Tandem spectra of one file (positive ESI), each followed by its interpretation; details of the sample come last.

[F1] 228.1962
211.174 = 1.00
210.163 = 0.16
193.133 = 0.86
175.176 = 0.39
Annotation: Best ion formula, uncertain: C13H26NO2+. Some main peaks are unassigned, so the spectrum may be mixed. tR 10.4 min.

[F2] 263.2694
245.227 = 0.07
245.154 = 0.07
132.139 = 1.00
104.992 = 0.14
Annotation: Best ion formula, uncertain: C14H35N2O2+. tR 10.5 min.
Fragment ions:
- m/z 132.139 C7H18NO+

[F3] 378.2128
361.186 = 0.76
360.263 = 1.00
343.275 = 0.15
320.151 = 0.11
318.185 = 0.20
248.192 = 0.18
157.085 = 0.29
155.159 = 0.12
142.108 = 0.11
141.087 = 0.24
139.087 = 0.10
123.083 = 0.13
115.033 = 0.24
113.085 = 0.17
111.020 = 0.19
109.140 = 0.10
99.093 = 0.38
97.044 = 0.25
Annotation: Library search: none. No formula scored well. Neutral losses: NH3 to 361.186. Fragments with one fitting formula: 142.108 C5H12N5+, 139.087 C7H11N2O+. tR 10.6 min.

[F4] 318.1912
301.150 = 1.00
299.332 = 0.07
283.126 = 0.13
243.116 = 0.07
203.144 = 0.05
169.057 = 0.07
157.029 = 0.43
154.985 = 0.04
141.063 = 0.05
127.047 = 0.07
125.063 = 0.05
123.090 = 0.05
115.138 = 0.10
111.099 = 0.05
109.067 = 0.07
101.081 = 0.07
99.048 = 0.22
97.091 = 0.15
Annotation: Ion formula C15H28NO6+; adduct and structure open. A better scan would help confirm this. tR 10.7 min.

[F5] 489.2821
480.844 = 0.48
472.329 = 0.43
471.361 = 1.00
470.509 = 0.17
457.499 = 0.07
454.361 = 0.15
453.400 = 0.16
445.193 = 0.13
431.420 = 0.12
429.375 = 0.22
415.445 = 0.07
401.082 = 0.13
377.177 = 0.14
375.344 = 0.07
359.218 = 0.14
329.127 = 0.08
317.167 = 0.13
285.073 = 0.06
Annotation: Best ion formula, uncertain: C26H42NaO7+. A better scan would help confirm this. Some main peaks are unassigned, so the spectrum may be mixed. tR 10.7 min.

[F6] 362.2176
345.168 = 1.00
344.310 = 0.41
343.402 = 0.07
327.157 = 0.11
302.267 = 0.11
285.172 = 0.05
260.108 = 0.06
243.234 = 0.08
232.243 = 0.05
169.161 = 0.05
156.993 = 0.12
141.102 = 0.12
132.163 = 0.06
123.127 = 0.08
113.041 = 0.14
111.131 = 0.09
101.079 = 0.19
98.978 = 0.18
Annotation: Ion formula C17H32NO7+; adduct and structure open. A better scan would help confirm this. Some main peaks are unassigned, so the spectrum may be mixed. tR 10.7 min.

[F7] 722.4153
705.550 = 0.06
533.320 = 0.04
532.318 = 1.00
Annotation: [M+Na]+ of C42H57N3O6; best candidate, uncertain: Antioxidant TH-1790, Cc1cc(C(C)(C)C)c(O)c(C)c1Cn1c(=O)n(Cc2c(C)cc(C(C)(C)C)c(O)c2C)c(=O)n(Cc2c(C)cc(C(C)(C)C)c(O)c2C)c1=O. Likely class: Benzene and substituted derivatives. A better scan would help confirm this. tR 10.8 min.
Candidates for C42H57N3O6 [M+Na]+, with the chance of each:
- Antioxidant TH-1790, Cc1cc(C(C)(C)C)c(O)c(C)c1Cn1c(=O)n(Cc2c(C)cc(C(C)(C)C)c(O)c2C)c(=O)n(Cc2c(C)cc(C(C)(C)C)c(O)c2C)c1=O 52%
- CCc1cc(Cn2c(=O)n(Cc3cc(CC)c(O)c(C(C)(C)C)c3)c(=O)n(Cc3cc(CC)c(O)c(C(C)(C)C)c3)c2=O)cc(C(C)(C)C)c1O 3%
- CC(C)c1cc(Cn2c(=O)n(Cc3cc(C(C)C)c(O)c(C(C)C)c3)c(=O)n(Cc3cc(C(C)C)c(O)c(C(C)C)c3)c2=O)cc(C(C)C)c1O 3%
- other 42%

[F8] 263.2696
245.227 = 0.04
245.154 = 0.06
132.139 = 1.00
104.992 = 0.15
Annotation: Best ion formula, uncertain: C14H35N2O2+. tR 10.9 min.
Fragment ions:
- m/z 132.139 C7H18NO+

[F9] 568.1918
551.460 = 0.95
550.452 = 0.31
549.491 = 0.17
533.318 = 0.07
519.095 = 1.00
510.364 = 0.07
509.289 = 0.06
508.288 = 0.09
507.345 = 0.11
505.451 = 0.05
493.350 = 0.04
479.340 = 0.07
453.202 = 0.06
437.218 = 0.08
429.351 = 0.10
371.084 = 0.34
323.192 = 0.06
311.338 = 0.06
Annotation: Reads as siloxane background ion. A better scan would help confirm this. tR 11.2 min.

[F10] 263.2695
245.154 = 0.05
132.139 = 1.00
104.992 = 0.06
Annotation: Best ion formula, uncertain: C14H35N2O2+. tR 11.3 min.
Fragment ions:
- m/z 132.139 C7H18NO+

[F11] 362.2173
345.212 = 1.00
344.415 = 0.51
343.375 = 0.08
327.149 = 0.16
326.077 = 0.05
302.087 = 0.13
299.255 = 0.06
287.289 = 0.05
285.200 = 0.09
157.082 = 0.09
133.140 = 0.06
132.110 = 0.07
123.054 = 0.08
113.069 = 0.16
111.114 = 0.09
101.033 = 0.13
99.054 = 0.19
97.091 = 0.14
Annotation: Ion formula C17H32NO7+; adduct and structure open. A better scan would help confirm this. tR 11.3 min.

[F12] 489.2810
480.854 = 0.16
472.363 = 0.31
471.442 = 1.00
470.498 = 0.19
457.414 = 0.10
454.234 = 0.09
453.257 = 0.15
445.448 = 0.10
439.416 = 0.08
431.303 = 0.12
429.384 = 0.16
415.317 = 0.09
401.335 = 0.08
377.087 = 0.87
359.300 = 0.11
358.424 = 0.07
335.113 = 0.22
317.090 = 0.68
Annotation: Best ion formula, uncertain: C26H42NaO7+. A better scan would help confirm this. Some main peaks are unassigned, so the spectrum may be mixed. tR 11.4 min.

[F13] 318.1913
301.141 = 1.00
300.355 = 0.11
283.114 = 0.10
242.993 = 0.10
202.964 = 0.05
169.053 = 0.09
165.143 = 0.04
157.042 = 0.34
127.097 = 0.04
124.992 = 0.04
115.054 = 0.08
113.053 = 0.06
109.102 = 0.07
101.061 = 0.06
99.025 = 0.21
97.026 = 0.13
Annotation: Ion formula C15H28NO6+; adduct and structure open. A better scan would help confirm this. Some main peaks are unassigned, so the spectrum may be mixed. tR 11.7 min.

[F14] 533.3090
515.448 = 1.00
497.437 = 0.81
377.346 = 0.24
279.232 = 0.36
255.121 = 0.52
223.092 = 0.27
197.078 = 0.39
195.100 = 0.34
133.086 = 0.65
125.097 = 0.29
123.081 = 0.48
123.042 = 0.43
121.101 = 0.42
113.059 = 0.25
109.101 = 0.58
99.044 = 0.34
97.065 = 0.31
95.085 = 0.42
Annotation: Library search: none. No formula scored well. Fragments with one fitting formula: 133.086 C6H13O3+, 125.097 C8H13O+, 123.081 C8H11O+, 121.101 C9H13+, 109.101 C8H13+, 99.044 C5H7O2+, 97.065 C6H9O+, 95.085 C7H11+. Commonly read as 133.086 (polyethylene glycol unit), though other structures fit. tR 11.7 min.

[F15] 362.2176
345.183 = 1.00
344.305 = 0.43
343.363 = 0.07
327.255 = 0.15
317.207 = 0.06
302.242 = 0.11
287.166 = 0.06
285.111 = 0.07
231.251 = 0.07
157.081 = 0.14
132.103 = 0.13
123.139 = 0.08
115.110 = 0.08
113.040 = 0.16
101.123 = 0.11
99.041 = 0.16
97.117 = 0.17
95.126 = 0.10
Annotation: Ion formula C17H32NO7+; adduct and structure open. A better scan would help confirm this. Some main peaks are unassigned, so the spectrum may be mixed. tR 11.8 min.

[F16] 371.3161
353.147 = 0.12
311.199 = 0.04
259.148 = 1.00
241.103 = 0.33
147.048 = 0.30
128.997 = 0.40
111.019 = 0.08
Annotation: Ion formula C22H43O4+; adduct and structure open. A better scan would help confirm this. Some main peaks are unassigned, so the spectrum may be mixed. tR 11.8 min.

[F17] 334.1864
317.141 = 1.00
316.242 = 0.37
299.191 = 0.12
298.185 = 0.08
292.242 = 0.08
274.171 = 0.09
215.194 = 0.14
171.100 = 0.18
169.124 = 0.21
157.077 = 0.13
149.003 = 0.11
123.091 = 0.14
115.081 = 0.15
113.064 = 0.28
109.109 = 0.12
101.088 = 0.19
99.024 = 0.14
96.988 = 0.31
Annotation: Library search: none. No formula scored well. Fragments with one fitting formula: 157.077 C10H9N2+, 123.091 C7H11N2+. tR 11.9 min.

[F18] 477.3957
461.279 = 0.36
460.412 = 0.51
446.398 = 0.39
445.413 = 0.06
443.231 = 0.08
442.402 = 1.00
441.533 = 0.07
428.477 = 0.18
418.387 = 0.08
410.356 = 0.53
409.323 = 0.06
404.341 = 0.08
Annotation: Best ion formula, uncertain: C30H53O4+. A better scan would help confirm this. Some main peaks are unassigned, so the spectrum may be mixed. tR 11.9 min.

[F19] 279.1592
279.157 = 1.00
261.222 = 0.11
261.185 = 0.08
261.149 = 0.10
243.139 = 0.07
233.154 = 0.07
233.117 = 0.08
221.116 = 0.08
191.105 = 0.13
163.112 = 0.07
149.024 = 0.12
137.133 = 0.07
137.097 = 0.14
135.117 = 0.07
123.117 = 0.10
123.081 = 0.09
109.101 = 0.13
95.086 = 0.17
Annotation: C16H23O4+; most likely C16H22O4 as [M+H]+. No structure assigned. tR 12.0 min.
Fragment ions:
- m/z 95.086 C7H11+
- m/z 109.101 C8H13+
- m/z 123.081 C8H11O+
- m/z 123.117 C9H15+
- m/z 135.117 C10H15+
- m/z 137.097 C9H13O+
- m/z 137.133 C10H17+
- m/z 149.024 C8H5O3+
- m/z 163.112 C11H15O+
- m/z 233.117 C14H17O3+ (C2H6O lost)
- m/z 233.154 C15H21O2+ (CH2O2 lost)
- m/z 243.139 C16H19O2+ (2 H2O lost)
- m/z 261.149 C16H21O3+ (H2O lost)
- m/z 279.157 C16H23O4+ precursor
Candidates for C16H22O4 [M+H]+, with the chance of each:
- Dibutyl phthalate, CCCCOC(=O)c1ccccc1C(=O)OCCCC 10%
- other 90%

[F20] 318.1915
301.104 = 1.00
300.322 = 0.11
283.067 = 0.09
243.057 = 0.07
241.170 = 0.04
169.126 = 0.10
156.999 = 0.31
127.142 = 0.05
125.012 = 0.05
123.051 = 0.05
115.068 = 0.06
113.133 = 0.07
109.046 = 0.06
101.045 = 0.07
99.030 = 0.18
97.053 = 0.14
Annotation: Ion formula C15H28NO6+; adduct and structure open. A better scan would help confirm this. Some main peaks are unassigned, so the spectrum may be mixed. tR 12.1 min.

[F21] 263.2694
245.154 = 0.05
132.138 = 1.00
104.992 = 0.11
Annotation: Best ion formula, uncertain: C14H35N2O2+. tR 12.1 min.
Fragment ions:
- m/z 132.138 C7H18NO+

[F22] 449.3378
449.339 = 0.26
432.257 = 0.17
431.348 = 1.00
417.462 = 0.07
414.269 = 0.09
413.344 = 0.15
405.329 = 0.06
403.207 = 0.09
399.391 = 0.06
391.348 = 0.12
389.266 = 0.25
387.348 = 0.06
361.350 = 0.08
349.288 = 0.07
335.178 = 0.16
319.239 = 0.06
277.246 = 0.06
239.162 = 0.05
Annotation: Best ion formula, uncertain: C26H45N2O4+. A better scan would help confirm this. Some main peaks are unassigned, so the spectrum may be mixed. tR 12.2 min.

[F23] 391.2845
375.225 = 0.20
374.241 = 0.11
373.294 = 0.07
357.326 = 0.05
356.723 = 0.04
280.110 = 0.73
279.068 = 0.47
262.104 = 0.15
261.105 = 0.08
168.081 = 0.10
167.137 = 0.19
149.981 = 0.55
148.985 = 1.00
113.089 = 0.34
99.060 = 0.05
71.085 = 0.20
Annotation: Best ion formula, uncertain: C24H39O4+. Some main peaks are unassigned, so the spectrum may be mixed. tR 12.2 min.

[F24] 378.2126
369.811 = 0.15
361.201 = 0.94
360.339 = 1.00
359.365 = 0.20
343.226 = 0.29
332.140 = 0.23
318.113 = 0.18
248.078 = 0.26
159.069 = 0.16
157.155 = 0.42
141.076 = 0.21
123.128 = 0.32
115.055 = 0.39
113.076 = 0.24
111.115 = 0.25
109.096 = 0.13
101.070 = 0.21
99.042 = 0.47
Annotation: Best ion formula, uncertain: C17H32NO8+. A better scan would help confirm this. Some main peaks are unassigned, so the spectrum may be mixed. tR 12.3 min.

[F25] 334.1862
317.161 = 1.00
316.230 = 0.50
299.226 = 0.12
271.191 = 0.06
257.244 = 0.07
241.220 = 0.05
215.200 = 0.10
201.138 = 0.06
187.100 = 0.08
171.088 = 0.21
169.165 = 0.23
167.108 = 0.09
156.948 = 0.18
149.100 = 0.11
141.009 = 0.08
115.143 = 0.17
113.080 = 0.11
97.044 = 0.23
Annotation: Ion formula C15H28NO7+; adduct and structure open. A better scan would help confirm this. tR 12.3 min.

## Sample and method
Mass spectrometer: LTQ Velos ETD
Run type: pooled QC
Method: LC-MS/MS lipidomics positive mode
Title: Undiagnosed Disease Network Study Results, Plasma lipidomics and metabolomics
